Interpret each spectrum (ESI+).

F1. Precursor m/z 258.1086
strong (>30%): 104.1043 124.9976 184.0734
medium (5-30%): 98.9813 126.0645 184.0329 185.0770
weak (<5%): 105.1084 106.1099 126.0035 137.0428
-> Composition C8H21NO6P+; not identified further. A better scan would help confirm this. Some main peaks are unassigned, so the spectrum may be mixed. RT 21 s.

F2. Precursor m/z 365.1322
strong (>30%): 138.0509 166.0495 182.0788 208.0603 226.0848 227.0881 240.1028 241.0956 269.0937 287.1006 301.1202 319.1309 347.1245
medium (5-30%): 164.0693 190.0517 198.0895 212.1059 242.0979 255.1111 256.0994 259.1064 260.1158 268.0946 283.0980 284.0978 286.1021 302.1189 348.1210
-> Reads as calcium adduct ion (CaC17H27NO3S+). Estimated probability 0.51. RT 167 s.

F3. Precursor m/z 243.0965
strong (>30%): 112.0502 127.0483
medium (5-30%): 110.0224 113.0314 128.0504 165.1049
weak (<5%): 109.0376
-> Composition C10H15N2O5+; not identified further. RT 36 s.

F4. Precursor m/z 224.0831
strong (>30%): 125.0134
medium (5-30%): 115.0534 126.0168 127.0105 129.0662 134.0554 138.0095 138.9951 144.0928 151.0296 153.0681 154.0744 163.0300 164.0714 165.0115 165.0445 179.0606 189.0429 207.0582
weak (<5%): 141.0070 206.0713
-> Composition C12H15ClNO+; not identified further. A better scan would help confirm this. Some main peaks are unassigned, so the spectrum may be mixed. RT 158 s.

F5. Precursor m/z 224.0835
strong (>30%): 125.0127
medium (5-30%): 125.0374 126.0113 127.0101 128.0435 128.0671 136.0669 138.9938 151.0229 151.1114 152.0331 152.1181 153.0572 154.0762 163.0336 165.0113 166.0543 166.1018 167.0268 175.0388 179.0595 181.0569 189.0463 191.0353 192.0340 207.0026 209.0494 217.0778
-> Ion formula probably C12H15ClNO+. Some main peaks are unassigned, so the spectrum may be mixed. RT 183 s.

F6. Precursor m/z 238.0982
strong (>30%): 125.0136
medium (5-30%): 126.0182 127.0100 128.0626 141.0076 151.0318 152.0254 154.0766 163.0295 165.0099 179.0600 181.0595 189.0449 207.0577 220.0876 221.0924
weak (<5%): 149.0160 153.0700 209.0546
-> [M+H]+ of C13H16ClNO, probably Ketamine, CNC1(c2ccccc2Cl)CCCCC1=O. Class: Benzene and substituted derivatives. Estimated probability 0.84. RT 163 s.
Annotated peaks: 125.0136: C7H6Cl+ chlorobenzyl; 152.0254: C8H7ClN+ (C5H10O lost); 163.0295: C10H8Cl+ (C3H9NO lost); 165.0099: C9H6ClO+ (C4H11N lost); 189.0449: C12H10Cl+ (CH7NO lost); 207.0577: C12H12ClO+ (CH5N lost); 220.0876: C13H15ClN+ (H2O lost)
Chance of each structure for C13H16ClNO [M+H]+: Ketamine, CNC1(c2ccccc2Cl)CCCCC1=O 0.84; 1-(2-chlorophenyl)-2-methyliminocyclohexan-1-ol, CN=C1CCCCC1(O)c1ccccc1Cl 0.05; other 0.11

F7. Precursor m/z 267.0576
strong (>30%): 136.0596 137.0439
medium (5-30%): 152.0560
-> Formula candidates: C9H12N2NaO6+ 0.12. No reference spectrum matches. RT 23 s.

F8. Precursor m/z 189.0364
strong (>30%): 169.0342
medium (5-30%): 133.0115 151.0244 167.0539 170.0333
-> Ion formula probably C5H10NaO6+. Another ion of the same compound would help confirm this. Some main peaks are unassigned, so the spectrum may be mixed. RT 190 s.

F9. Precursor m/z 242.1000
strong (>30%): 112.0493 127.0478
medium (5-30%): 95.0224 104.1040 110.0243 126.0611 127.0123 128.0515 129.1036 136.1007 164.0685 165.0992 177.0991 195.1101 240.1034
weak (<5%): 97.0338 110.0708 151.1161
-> By mass alone: 112.0493 C4H6N3O+. No confident formula. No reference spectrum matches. RT 30 s.

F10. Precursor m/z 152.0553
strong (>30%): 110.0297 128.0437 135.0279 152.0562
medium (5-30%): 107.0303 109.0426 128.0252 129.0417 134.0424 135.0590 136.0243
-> Composition C5H6N5O+; not identified further. A better scan would help confirm this. Some main peaks are unassigned, so the spectrum may be mixed. RT 24 s.

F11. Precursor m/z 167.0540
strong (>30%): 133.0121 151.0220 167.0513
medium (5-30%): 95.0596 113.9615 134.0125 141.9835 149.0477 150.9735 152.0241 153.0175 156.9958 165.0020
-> Ion formula probably C5H11O6+. A better scan would help confirm this. Estimated probability 0.79. RT 189 s.
Annotated peaks: 133.0121: C4H5O5+ (CH6O lost); 151.0220: C4H7O6+ (CH4 lost)
Chance of each structure for C5H10O6 [M+H]+: Xylonic acid, O=C(O)C(O)C(O)C(O)CO 0.25; Xylan,Birch, OC1OC(O)C(O)C(O)C1O 0.03; other 0.72

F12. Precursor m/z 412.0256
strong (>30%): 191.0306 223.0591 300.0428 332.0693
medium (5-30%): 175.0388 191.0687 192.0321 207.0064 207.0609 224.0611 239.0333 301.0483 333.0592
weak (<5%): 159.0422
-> Neutral losses: SO3 to 332.0693. Formula candidates: C15H14N3O7S2+ 0.39. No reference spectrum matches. RT 166 s.

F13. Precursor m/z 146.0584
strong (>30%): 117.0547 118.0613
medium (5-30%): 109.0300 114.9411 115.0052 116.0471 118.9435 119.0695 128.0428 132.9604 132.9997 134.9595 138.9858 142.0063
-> Ion formula probably C7H9NNaO+. A better scan would help confirm this. Estimated probability 0.76. RT 190 s.
Annotated peaks: 116.0471: C6H7NNa+ (CH2O lost); 118.0613: C6H9NNa+ (CO lost)

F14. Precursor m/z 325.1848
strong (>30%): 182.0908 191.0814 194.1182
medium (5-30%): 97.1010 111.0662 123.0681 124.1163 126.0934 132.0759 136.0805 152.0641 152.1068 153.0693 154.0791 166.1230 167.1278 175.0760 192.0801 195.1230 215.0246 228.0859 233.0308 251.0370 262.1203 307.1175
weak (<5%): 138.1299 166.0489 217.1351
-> By mass alone: 166.1230 C10H16NO+, 97.1010 C7H13+. No confident formula. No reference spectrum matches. RT 164 s.

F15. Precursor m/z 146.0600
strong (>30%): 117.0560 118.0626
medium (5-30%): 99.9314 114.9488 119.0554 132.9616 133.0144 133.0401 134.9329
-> Ion formula probably C9H8NO+. RT 189 s.

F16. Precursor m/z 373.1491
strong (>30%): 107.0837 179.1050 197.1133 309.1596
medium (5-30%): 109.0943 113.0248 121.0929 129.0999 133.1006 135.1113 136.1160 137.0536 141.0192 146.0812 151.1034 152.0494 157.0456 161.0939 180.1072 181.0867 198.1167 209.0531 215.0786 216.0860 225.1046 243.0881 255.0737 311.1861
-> Ion formula probably C17H25O9+. A better scan would help confirm this. Some main peaks are unassigned, so the spectrum may be mixed. RT 168 s.

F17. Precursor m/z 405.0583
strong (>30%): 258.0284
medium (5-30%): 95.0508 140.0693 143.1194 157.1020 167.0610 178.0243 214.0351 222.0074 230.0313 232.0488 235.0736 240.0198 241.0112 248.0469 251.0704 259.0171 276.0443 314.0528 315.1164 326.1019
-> Formula candidates: C14H17N2O10S+ 0.34. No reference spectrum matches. RT 91 s.

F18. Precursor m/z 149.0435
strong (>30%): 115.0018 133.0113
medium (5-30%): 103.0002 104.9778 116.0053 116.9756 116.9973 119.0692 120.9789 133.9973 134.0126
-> Ion formula probably C4H6N4NaO+. A better scan would help confirm this. Estimated probability 0.70. RT 191 s.

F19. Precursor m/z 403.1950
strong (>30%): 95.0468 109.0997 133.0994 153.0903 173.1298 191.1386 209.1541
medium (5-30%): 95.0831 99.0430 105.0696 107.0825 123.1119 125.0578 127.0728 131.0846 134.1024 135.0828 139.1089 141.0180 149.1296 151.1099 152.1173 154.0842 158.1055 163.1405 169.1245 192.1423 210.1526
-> Ion formula probably C19H31O9+. Another ion of the same compound would help confirm this. Estimated probability 0.85. RT 145 s.
Annotated peaks: 99.0430: C5H7O2+; 105.0696: C8H9+; 109.0997: C8H13+; 131.0846: C10H11+; 133.0994: C10H13+; 141.0180: C6H5O4+; 151.1099: C10H15O+; 153.0903: C9H13O2+; 209.1541: C13H21O2+

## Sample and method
Source given for the study: animalia
MS platform: maXis
Preparation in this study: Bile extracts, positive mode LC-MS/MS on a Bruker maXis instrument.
Material: bile
Method: positive mode LC-MS/MS, maXis
Data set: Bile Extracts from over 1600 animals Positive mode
